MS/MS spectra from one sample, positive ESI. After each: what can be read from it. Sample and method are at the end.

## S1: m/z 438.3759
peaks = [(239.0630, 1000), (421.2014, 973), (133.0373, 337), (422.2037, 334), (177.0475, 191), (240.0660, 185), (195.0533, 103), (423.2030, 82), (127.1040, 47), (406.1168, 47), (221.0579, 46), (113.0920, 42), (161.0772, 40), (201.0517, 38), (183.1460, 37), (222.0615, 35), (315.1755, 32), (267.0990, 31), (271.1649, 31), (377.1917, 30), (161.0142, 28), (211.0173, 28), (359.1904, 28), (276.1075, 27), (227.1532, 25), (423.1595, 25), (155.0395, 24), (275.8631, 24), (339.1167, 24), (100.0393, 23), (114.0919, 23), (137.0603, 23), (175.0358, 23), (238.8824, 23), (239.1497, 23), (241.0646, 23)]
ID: Ion formula probably C23H52NO6+. A better scan would help confirm this. Some main peaks are unassigned, so the spectrum may be mixed. RT = 6.7 min

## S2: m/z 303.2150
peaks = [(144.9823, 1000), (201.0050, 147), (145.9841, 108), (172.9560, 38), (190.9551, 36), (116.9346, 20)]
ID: Composition C16H31O5+; not identified further. A better scan would help confirm this. Some main peaks are unassigned, so the spectrum may be mixed. RT = 6.7 min

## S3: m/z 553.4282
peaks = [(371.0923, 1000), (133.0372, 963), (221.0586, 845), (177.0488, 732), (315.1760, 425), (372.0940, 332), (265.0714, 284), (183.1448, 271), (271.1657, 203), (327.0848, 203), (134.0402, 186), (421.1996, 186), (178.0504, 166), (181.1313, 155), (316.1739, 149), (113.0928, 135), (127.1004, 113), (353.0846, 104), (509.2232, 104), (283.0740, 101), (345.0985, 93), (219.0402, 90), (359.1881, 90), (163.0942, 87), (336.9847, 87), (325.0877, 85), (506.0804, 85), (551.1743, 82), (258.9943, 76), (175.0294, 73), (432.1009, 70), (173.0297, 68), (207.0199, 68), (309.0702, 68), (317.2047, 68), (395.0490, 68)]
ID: Ion formula probably C29H61O9+. A better scan would help confirm this. Some main peaks are unassigned, so the spectrum may be mixed. RT = 6.7 min

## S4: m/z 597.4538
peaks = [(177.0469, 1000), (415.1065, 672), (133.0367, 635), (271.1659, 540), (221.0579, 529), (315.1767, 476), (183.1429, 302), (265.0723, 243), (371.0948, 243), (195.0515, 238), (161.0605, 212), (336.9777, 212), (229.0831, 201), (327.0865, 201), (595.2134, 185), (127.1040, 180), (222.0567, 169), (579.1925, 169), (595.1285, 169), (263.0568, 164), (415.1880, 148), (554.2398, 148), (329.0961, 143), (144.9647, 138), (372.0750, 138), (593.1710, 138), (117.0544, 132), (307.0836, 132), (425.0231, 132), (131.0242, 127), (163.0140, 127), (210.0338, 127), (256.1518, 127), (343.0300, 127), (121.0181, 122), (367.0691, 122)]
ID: Ion formula probably C31H65O10+. A better scan would help confirm this. RT = 6.7 min

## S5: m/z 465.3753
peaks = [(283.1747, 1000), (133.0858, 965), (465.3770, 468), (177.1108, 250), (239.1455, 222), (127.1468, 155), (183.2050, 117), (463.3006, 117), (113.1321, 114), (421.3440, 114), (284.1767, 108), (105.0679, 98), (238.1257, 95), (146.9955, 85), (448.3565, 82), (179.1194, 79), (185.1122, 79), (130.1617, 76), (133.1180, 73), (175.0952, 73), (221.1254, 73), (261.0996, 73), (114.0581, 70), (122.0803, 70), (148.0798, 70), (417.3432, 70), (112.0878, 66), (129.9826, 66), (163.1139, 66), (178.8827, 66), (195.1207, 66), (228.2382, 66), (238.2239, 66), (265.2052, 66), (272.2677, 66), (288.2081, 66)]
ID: Ion formula probably C25H53O7+. A better scan would help confirm this. Confidence 0.75. RT = 6.8 min.
Ranked candidates for C25H52O7 [M+H]+: 0.26 CCCCCCCCCCCCCOCCOCCOCCOCCOCCOCCO | 0.07 CCCCCCCCC(CCCC)OCCOCCOCCOCCOCCOCCO | 0.06 CCCCCCCC(CCCCC)OCCOCCOCCOCCOCCOCCO | 0.04 CCCCCCC(CCCCC)COCCOCCOCCOCCOCCOCCO | 0.03 CC(C)CCCCCCCCCCOCCOCCOCCOCCOCCOCCO | 0.54 none of these
Assigned peaks: 465.3770 = C25H53O7+ (precursor) | 283.1747 = C12H27O7+ (loss of C13H26) | 239.1455 = C10H23O6+ | 195.1207 = C8H19O5+ | 175.0952 = C8H15O4+ | 127.1468 = C9H19+ | 113.1321 = C8H17+ | 105.0679 = C8H9+

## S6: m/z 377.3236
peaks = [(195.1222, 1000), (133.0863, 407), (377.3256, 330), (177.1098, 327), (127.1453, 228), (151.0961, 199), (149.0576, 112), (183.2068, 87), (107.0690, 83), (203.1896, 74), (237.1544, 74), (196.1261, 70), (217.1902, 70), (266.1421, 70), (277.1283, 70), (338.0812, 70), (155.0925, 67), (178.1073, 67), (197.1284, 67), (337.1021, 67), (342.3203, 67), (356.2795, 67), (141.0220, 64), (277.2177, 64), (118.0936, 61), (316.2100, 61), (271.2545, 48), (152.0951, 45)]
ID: Likely formula C21H44O5 ([M+H]+, ion C21H45O5+). A better scan would help confirm this. Confidence 0.76. RT = 6.8 min.
Ranked candidates for C21H44O5 [M+H]+: 0.27 2-[2-[2-(2-tridecoxyethoxy)ethoxy]ethoxy]ethanol, CCCCCCCCCCCCCOCCOCCOCCOCCO | 0.07 2-[2-[2-(2-tridecan-6-yloxyethoxy)ethoxy]ethoxy]ethanol, CCCCCCCC(CCCCC)OCCOCCOCCOCCO | 0.05 2-[2-[2-(2-tridecan-7-yloxyethoxy)ethoxy]ethoxy]ethanol, CCCCCCC(CCCCCC)OCCOCCOCCOCCO | 0.04 2-[2-[2-(2-tridecan-5-yloxyethoxy)ethoxy]ethoxy]ethanol, CCCCCCCCC(CCCC)OCCOCCOCCOCCO | 0.57 none of these
Assigned peaks: 377.3256 = C21H45O5+ (precursor) | 195.1222 = C8H19O5+ (loss of C13H26) | 151.0961 = C6H15O4+ | 107.0690 = C4H11O3+

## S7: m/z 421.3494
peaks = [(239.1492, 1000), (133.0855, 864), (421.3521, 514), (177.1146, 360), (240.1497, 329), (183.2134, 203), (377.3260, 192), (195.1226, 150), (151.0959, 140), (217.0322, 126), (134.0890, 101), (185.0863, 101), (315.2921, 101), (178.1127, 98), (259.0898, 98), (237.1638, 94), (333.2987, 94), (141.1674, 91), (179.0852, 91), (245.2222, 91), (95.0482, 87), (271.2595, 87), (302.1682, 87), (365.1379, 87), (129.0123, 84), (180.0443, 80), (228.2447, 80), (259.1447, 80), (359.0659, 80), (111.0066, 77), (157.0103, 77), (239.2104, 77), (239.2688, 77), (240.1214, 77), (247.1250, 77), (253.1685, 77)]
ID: Likely formula C23H48O6 ([M+H]+, ion C23H49O6+). A better scan would help confirm this. Confidence 0.89. RT = 6.8 min.
Ranked candidates for C23H48O6 [M+H]+: 0.13 2-[2-[2-[2-(2-tridecoxyethoxy)ethoxy]ethoxy]ethoxy]ethanol, CCCCCCCCCCCCCOCCOCCOCCOCCOCCO | 0.04 CC(C)CCCCCCCCCCOCCOCCOCCOCCOCCO | 0.83 none of these
Assigned peaks: 421.3521 = C23H49O6+ (precursor) | 377.3260 = C21H45O5+ (loss of C2H4O) | 333.2987 = C19H41O4+ (loss of C4H8O2) | 271.2595 = C17H35O2+ (loss of C6H14O4) | 239.1492 = C10H23O6+ (loss of C13H26) | 195.1226 = C8H19O5+ | 151.0959 = C6H15O4+ | 95.0482 = C6H7O+

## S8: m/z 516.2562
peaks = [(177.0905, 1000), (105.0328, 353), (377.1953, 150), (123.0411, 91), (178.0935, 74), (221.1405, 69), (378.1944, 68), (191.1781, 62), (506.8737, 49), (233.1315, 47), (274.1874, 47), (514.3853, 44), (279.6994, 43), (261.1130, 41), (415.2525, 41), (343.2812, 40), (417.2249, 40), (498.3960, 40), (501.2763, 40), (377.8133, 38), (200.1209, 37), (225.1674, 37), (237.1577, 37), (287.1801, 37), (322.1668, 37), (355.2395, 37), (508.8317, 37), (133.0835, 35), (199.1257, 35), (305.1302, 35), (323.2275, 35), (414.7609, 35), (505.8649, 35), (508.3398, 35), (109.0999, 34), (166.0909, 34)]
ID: Likely formula C28H34O8 ([M+NH4]+, ion C28H38NO8+). A better scan would help confirm this. Confidence 0.81. RT = 6.8 min.
Assigned peaks: 377.1953 = C21H29O6+ (loss of C7H9NO2) | 233.1315 = C18H17+ | 191.1781 = C14H23+ | 177.0905 = C11H13O2+ | 105.0328 = C7H5O+

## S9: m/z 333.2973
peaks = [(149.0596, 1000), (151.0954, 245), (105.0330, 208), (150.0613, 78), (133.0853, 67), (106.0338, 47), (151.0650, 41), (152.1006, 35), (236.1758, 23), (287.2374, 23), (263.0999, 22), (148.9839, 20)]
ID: Composition C19H41O4+; not identified further. A better scan would help confirm this. RT = 6.8 min

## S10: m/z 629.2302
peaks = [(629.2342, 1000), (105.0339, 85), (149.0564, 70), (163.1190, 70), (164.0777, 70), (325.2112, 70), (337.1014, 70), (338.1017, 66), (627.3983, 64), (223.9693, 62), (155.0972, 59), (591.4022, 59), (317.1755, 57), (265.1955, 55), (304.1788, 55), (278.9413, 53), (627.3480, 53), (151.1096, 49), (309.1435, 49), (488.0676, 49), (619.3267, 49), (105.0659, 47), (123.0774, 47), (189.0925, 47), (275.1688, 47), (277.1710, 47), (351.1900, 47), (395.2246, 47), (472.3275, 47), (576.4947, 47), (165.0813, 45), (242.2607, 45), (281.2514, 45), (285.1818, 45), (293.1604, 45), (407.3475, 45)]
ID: Ion formula probably C36H37O10+. This ion alone may not settle the call. RT = 6.9 min

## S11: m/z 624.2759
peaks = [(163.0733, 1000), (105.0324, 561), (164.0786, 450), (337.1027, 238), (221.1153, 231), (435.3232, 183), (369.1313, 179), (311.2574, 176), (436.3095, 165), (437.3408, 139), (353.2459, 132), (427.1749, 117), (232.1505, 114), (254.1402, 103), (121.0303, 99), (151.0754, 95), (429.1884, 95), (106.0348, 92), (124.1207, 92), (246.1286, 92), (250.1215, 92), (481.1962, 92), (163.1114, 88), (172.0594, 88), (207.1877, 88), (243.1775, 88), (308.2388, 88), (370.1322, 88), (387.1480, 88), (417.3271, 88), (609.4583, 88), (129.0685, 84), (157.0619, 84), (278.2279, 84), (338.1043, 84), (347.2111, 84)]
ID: Likely formula C34H38O10 ([M+NH4]+, ion C34H42NO10+). A better scan would help confirm this. Confidence 0.86. RT = 6.9 min.
Assigned peaks: 481.1962 = C31H29O5+ (loss of C3H13NO5) | 429.1884 = C24H29O7+ (loss of C10H13NO3) | 427.1749 = C24H27O7+ (loss of C10H15NO3) | 369.1313 = C21H21O6+ | 353.2459 = C24H33O2+ | 278.2279 = C14H32NO4+ | 254.1402 = C13H20NO4+ | 250.1215 = C17H16NO+ | 246.1286 = C18H16N+ | 232.1505 = C11H22NO4+ | 221.1153 = C13H17O3+ | 172.0594 = C7H10NO4+ | 163.1114 = C11H15O+ | 163.0733 = C10H11O2+ | 151.0754 = C9H11O2+ | 129.0685 = C10H9+ | 105.0324 = C7H5O+

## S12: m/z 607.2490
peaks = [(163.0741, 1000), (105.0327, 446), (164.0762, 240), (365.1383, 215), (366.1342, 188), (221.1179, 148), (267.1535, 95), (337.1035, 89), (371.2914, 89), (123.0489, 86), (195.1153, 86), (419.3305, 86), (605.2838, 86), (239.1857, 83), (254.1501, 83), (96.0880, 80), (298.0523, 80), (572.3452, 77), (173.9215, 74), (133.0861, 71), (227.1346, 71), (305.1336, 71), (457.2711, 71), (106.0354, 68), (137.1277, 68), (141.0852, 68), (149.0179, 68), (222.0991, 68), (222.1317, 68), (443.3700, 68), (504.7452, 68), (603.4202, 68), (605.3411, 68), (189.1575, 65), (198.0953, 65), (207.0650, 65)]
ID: Ion formula probably C34H39O10+. This ion alone may not settle the call. Confidence 0.70. RT = 7.0 min.
Assigned peaks: 457.2711 = C31H37O3+ (loss of C3H2O7) | 337.1035 = C20H17O5+ | 221.1179 = C13H17O3+ | 207.0650 = C11H11O4+ | 195.1153 = C15H15+ | 163.0741 = C10H11O2+ | 105.0327 = C7H5O+

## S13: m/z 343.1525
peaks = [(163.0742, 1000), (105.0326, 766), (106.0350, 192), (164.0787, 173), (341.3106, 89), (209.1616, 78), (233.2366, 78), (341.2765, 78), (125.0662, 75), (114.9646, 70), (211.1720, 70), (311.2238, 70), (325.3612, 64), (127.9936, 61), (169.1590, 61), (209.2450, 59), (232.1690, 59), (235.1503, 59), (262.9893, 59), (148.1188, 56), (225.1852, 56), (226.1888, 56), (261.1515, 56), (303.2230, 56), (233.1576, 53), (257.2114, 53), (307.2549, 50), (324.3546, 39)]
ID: Tentatively Di(propylene glycol) dibenzoate, CC(COCC(C)OC(=O)c1ccccc1)OC(=O)c1ccccc1 or a related isomer (C20H22O5, [M+H]+). A better scan would help confirm this. Confidence 0.52. RT = 7.0 min.
Ranked candidates for C20H22O5 [M+H]+: 0.33 Di(propylene glycol) dibenzoate, CC(COCC(C)OC(=O)c1ccccc1)OC(=O)c1ccccc1 | 0.19 2-(2-benzoyloxypropoxy)propyl benzoate, CC(COC(=O)c1ccccc1)OCC(C)OC(=O)c1ccccc1 | 0.10 3-(3-benzoyloxypropoxy)propyl benzoate, O=C(OCCCOCCCOC(=O)c1ccccc1)c1ccccc1 | 0.03 3-(2-benzoyloxypropoxy)propyl benzoate, CC(COCCCOC(=O)c1ccccc1)OC(=O)c1ccccc1 | 0.35 none of these
Assigned peaks: 163.0742 = C10H11O2+ (loss of C10H12O3) | 105.0326 = C7H5O+

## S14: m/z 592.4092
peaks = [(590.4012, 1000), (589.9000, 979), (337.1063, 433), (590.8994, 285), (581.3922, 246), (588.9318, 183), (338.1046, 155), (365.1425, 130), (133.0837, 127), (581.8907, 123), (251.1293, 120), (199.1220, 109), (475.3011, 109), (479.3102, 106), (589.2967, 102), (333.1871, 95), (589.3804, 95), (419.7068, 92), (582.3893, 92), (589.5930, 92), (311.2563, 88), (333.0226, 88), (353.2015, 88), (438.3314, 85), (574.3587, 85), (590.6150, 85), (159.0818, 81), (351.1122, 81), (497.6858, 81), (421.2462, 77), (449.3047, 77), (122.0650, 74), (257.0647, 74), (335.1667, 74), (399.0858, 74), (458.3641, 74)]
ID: Ion formula probably C36H54N3O4+. This ion alone may not settle the call. Some main peaks are unassigned, so the spectrum may be mixed. RT = 7.0 min

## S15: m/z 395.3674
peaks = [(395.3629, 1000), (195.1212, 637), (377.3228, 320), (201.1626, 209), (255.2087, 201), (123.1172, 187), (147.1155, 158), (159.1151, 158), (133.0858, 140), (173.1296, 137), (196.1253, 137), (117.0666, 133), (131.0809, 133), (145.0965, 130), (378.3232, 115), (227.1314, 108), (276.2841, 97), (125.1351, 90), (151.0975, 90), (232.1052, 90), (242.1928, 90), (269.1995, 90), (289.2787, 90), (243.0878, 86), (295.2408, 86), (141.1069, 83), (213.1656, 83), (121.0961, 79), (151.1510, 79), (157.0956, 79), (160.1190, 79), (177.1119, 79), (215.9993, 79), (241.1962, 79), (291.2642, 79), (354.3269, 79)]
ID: Ion formula probably C29H47+. A better scan would help confirm this. RT = 7.1 min

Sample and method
Source: Homo sapiens
MS platform: maXis
Preparation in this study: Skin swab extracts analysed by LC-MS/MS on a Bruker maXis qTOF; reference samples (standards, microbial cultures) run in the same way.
Material: skin swab
Title: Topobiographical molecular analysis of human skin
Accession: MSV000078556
